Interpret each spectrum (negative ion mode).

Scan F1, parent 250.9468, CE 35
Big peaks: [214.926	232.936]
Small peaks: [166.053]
Reads as inorganic or metal-containing ion. It comes off at 20.1 min.

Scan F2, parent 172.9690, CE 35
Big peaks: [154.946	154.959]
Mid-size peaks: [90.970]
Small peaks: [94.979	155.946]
Reads as inorganic or metal-containing ion. It comes off at 20.3 min.

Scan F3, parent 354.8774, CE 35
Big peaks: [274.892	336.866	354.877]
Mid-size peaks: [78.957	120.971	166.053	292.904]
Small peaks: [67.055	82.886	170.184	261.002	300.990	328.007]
Reads as inorganic or metal-containing ion. It comes off at 19.9 min.

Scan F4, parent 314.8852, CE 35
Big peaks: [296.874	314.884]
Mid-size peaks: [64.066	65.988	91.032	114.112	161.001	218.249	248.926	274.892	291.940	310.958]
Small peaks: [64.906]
Reads as inorganic or metal-containing ion. It comes off at 20.0 min.

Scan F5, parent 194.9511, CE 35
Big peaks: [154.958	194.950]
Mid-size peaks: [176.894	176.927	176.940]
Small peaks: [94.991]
Reads as inorganic or metal-containing ion. It comes off at 20.1 min.

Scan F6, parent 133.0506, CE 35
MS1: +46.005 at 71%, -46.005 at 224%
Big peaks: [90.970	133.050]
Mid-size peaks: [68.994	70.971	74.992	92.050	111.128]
Best ion formula, uncertain: C5H9O4-. This scan alone may not settle the call. It comes off at 20.2 min.

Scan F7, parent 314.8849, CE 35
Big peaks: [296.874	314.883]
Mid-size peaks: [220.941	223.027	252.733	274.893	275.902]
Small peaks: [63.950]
Reads as inorganic or metal-containing ion. This scan alone may not settle the call. It comes off at 19.6 min.

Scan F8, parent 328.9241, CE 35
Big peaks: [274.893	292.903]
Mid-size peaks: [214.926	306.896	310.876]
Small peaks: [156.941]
Reads as inorganic or metal-containing ion. It comes off at 19.9 min.

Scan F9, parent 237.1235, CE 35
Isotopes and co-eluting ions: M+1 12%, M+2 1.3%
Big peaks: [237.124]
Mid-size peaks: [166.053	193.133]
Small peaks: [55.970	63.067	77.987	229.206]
Best ion formula, uncertain: C12H17N2O3-. This scan alone may not settle the call. It comes off at 20.3 min.

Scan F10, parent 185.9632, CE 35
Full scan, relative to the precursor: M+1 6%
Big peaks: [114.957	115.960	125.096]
Reads as inorganic or metal-containing ion. This scan alone may not settle the call. It comes off at 19.7 min.

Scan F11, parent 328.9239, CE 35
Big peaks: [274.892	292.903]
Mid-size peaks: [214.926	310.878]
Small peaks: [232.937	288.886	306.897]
Reads as inorganic or metal-containing ion. It comes off at 20.3 min.

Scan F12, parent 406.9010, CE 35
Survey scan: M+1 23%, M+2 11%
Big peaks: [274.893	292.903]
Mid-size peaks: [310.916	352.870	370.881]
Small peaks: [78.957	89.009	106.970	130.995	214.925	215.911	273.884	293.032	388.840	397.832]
Reads as inorganic or metal-containing ion. It comes off at 19.6 min.

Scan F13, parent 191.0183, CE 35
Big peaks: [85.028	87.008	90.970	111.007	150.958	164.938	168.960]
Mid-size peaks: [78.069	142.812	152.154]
The ion is C6H7O7-. This scan alone may not settle the call. Much of the strong signal is not assigned to this ion. The spectrum may be mixed. It comes off at 19.7 min.

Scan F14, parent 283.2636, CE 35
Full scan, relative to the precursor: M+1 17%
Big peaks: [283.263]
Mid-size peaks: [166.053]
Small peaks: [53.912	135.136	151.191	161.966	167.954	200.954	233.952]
Best ion formula, uncertain: C18H35O2-. It comes off at 20.0 min.

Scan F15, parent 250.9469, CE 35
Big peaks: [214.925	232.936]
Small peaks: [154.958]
Reads as inorganic or metal-containing ion. It comes off at 19.7 min.

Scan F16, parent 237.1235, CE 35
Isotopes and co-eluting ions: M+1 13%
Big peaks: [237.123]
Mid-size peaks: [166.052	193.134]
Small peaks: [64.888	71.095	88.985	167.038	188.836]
Best ion formula, uncertain: C12H17N2O3-. This scan alone may not settle the call. It comes off at 19.9 min.
Peak assignments: 166.052: C8H8NO3- loss of C4H9N; 193.134: C11H17N2O- loss of CO2; 237.123: C12H17N2O3- (precursor)

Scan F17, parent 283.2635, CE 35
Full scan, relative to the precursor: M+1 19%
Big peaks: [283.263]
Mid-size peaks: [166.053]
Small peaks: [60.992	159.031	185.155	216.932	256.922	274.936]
Best ion formula, uncertain: C18H35O2-. It comes off at 19.6 min.

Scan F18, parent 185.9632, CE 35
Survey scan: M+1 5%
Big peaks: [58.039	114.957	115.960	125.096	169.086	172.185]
Reads as inorganic or metal-containing ion. This scan alone may not settle the call. It comes off at 20.3 min.

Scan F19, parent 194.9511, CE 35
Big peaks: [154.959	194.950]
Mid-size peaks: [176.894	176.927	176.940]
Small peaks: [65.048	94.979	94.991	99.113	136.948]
Reads as inorganic or metal-containing ion. It comes off at 19.5 min.

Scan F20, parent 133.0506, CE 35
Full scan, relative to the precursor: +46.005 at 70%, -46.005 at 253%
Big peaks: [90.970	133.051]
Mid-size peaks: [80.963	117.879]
Best ion formula, uncertain: C5H9O4-. It comes off at 19.8 min.

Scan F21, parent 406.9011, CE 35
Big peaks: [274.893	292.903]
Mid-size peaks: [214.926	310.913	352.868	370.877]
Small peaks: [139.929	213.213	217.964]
Reads as inorganic or metal-containing ion. It comes off at 20.0 min.

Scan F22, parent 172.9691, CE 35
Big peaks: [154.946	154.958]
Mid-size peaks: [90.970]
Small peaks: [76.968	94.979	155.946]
Reads as inorganic or metal-containing ion. It comes off at 19.9 min.

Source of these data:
Source: Mus musculus
Acquired on: Thermo Q Exactive Orbitrap
This injection: time: embryonic day 18; material: fetal brain; genotype: Akita diabetic dam; health: diabetic pregnancy (hyperglycemic); treatment: 13C-glucose infusion of dam for 3 hours; chromatography: HILIC; SeQuant ZIC-HILIC (150 x 2.1mm,5um)
Title: Atlas of fetal metabolism during mid-to-late gestation and diabetic pregnancy!
